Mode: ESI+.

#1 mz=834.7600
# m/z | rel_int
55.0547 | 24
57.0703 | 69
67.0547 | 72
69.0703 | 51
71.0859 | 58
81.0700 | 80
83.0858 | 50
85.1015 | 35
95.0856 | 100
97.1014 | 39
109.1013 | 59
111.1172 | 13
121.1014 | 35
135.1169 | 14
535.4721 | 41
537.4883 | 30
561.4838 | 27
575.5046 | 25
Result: Small ions: 135.1169 C10H15+, 121.1014 C9H13+, 111.1172 C8H15+, 109.1013 C8H13+, 97.1014 C7H13+, 95.0856 C7H11+, 85.1015 C6H13+, 83.0858 C6H11+, 81.0700 C6H9+, 71.0859 C5H11+, 69.0703 C5H9+, 67.0547 C5H7+, 57.0703 C4H9+, 55.0547 C4H7+. No formula scored well. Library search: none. RT 2.8 min.

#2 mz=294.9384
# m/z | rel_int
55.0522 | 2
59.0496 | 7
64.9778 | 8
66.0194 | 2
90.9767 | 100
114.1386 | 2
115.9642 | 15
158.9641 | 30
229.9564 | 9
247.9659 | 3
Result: Reads as inorganic or metal-containing ion. (p = 0.80). RT 3.9 min.

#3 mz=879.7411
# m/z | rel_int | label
55.0547 | 25 | C4H7+
57.0704 | 53 | C4H9+
67.0546 | 66 | C5H7+
69.0701 | 59 | C5H9+
71.0859 | 53 | C5H11+
81.0701 | 100 | C6H9+
83.0857 | 66 | C6H11+
85.1013 | 23 | C6H13+
93.0700 | 25 | C7H9+
95.0856 | 98 | C7H11+
97.1012 | 44 | C7H13+
107.0855 | 10 | C8H11+
109.1011 | 57 | C8H13+
111.1166 | 12 | C8H15+
121.1012 | 36 | C9H13+
135.1170 | 11 | C10H15+
577.5238 | 13 | 
879.7408 | 25 | precursor
Result: Ion C55H100NaO6+, likely [M+Na]+ of C55H100O6; structure open. Likely class: Glycerolipids. (p = 0.89). RT 3.3 min.

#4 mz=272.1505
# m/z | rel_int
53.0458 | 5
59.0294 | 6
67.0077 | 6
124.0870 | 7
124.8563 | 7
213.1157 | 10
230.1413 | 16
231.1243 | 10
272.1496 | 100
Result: Ion formula C14H18N5O+; adduct and structure open. This ion alone may not settle the call. RT 3.1 min.

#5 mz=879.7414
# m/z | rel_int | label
55.0546 | 16 | C4H7+
57.0703 | 51 | C4H9+
67.0546 | 50 | C5H7+
69.0703 | 47 | C5H9+
71.0858 | 41 | C5H11+
81.0701 | 77 | C6H9+
83.0856 | 49 | C6H11+
85.1012 | 28 | C6H13+
93.0698 | 21 | C7H9+
95.0856 | 100 | C7H11+
97.1010 | 30 | C7H13+
107.0856 | 20 | C8H11+
109.1012 | 40 | C8H13+
121.1011 | 16 | C9H13+
123.1168 | 21 | C9H15+
135.1167 | 21 | C10H15+
579.5352 | 13 | C37H71O4+
597.4820 | 13 | 
Result: Ion C55H100NaO6+, likely [M+Na]+ of C55H100O6; structure open. Likely class: Glycerolipids. (p = 0.86). RT 3.8 min.

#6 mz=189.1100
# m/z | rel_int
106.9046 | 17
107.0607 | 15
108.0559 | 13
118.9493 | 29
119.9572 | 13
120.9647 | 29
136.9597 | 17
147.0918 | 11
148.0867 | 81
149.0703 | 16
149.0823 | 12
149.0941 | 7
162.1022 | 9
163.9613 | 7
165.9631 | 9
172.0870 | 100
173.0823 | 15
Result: Small ions: 108.0559 C5H6N3+, 107.0607 C6H7N2+. No formula scored well. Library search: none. RT 4.1 min.

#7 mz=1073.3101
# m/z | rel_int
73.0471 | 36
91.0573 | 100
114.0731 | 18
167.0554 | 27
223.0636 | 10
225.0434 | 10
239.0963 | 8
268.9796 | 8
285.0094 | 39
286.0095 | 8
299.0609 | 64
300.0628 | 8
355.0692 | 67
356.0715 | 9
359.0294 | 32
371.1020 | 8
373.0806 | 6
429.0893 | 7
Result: Reads as siloxane background ion. (p = 0.95). RT 3.0 min.

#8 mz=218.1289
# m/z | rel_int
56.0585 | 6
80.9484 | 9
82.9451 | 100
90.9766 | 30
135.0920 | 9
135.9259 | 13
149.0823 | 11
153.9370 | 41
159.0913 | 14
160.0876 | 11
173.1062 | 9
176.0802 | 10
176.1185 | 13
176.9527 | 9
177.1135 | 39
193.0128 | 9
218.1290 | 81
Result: Precursor loses C2H2O to 176.1185. Small ions: 159.0913 C10H11N2+, 149.0823 C7H9N4+, 135.0920 C8H11N2+. No formula scored well. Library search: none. RT 3.4 min.

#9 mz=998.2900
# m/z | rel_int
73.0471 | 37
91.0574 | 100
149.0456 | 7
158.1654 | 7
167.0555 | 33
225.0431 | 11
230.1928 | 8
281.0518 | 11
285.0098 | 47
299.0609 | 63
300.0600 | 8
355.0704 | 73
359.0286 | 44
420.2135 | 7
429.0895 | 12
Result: Small ions: 158.1654 C8H20N3+, 149.0456 C6H5N4O+. No formula scored well. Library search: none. RT 4.6 min.

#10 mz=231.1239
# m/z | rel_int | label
75.9765 | 9 | 
90.0826 | 9 | 
148.0869 | 36 | C8H10N3+ (loss of C4H5NO)
149.0711 | 15 | C8H9N2O+ (loss of C4H6N2)
149.0823 | 32 | C7H9N4+ (loss of C5H6O)
189.1137 | 54 | C10H13N4+ (loss of C2H2O)
190.0956 | 12 | 
231.1243 | 100 | precursor
Result: Ion C12H15N4O+, likely [M+H]+ of C12H14N4O; structure open. (p = 0.85). RT 3.4 min.

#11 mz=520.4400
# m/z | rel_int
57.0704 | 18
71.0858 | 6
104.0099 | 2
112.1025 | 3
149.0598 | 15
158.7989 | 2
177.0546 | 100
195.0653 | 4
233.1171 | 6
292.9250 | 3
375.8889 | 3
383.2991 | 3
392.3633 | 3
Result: Tentative formulas, best first: C29H62NO4S+ (73% of fragment height). Top candidate: [M+H]+ of C29H61NO4S. Under C29H62NO4S+: assigned ions: 71.0858 C5H11+, 57.0704 C4H9+. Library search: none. RT 3.8 min.

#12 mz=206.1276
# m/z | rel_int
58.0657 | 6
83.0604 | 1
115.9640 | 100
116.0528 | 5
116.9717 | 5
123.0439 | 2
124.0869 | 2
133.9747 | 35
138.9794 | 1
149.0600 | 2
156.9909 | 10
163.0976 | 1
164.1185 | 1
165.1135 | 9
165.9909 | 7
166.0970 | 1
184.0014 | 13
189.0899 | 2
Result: Small ions: 165.1135 C8H13N4+, 58.0657 C3H8N+. No formula scored well. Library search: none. RT 4.4 min.

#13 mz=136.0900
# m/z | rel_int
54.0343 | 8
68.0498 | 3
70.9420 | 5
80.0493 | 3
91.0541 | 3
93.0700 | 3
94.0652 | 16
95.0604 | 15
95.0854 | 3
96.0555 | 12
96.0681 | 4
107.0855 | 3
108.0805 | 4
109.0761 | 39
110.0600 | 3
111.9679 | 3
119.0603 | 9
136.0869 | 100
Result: Small ions: 107.0855 C8H11+, 95.0854 C7H11+, 93.0700 C7H9+, 91.0541 C7H7+. No formula scored well. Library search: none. RT 2.9 min.

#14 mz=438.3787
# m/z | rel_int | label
53.9450 | 4 | 
57.0704 | 30 | C4H9+
59.0498 | 4 | C3H7O+
71.0858 | 26 | C5H11+
85.1012 | 22 | C6H13+
89.0597 | 100 | 
95.0856 | 4 | C7H11+
109.1006 | 5 | C8H13+
123.1164 | 4 | C9H15+
133.0859 | 62 | 
134.0894 | 4 | 
151.0963 | 4 | 
177.1119 | 9 | 
239.1490 | 47 | C10H23O6+
423.8831 | 4 | 
Result: Ion C23H52NO6+, likely [M+NH4]+ of C23H48O6; structure open. Likely class: Organooxygen compounds. (p = 0.87). RT 2.8 min.
Candidates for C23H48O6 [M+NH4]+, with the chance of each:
2-[2-[2-[2-(2-tridecoxyethoxy)ethoxy]ethoxy]ethoxy]ethanol, CCCCCCCCCCCCCOCCOCCOCCOCCOCCO 0.13
CCCCCCCCCCCC(C)OCCOCCOCCOCCOCCO (in silico) 0.08
CCCCCCCC(CCCCC)OCCOCCOCCOCCOCCO 0.03
not listed 0.76

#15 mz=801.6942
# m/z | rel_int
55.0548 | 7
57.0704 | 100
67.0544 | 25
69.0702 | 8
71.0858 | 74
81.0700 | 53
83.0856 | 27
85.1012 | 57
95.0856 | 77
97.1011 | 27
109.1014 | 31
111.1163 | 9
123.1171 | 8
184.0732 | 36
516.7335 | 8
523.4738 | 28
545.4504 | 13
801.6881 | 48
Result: Small ions: 123.1171 C9H15+, 111.1163 C8H15+, 109.1014 C8H13+, 97.1011 C7H13+, 95.0856 C7H11+, 85.1012 C6H13+, 83.0856 C6H11+, 81.0700 C6H9+, 71.0858 C5H11+, 69.0702 C5H9+, 67.0544 C5H7+, 57.0704 C4H9+, 55.0548 C4H7+. No formula scored well. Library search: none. RT 3.0 min.

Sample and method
Acquired on: Q Exactive
Run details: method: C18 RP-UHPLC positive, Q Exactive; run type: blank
Data set: cheese cultures - Jan 2018
Keywords: cheese, bacteria, fungi, untargeted
